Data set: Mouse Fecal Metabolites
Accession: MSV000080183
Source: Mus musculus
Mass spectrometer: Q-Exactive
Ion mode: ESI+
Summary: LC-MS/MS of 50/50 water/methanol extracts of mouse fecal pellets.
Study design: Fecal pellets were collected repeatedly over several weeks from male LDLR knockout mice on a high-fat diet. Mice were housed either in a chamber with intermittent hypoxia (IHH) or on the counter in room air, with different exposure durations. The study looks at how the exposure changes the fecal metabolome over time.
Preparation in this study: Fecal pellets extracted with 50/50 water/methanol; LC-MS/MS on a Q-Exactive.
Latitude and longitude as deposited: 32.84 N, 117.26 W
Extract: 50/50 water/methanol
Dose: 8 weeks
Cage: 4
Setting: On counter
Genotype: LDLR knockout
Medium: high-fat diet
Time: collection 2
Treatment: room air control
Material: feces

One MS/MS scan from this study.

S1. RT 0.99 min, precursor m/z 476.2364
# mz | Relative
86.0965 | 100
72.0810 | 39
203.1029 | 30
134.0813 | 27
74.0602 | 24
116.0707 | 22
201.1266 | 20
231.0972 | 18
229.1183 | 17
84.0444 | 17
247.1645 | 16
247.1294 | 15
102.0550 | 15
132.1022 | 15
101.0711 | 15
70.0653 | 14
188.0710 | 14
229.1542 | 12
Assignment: Tentative composition C19H34N5O9+. This scan alone may not settle the call.
Peak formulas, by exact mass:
- 70.0653 C4H8N+
- 72.0810 C4H10N+
- 74.0602 C3H8NO+
- 84.0444 C4H6NO+
- 86.0965 C5H12N+
- 101.0711 C4H9N2O+
- 102.0550 C4H8NO2+
- 116.0707 C5H10NO2+
- 132.1022 C6H14NO2+
- 134.0813 C5H12NO3+
- 188.0710 C11H10NO2+
- 201.1266 C14H17O+
- 203.1029 C8H15N2O4+
- 229.1183 C10H17N2O4+
- 229.1542 C11H21N2O3+
- 231.0972 C9H15N2O5+
- 247.1294 C10H19N2O5+
- 247.1645 C11H23N2O4+
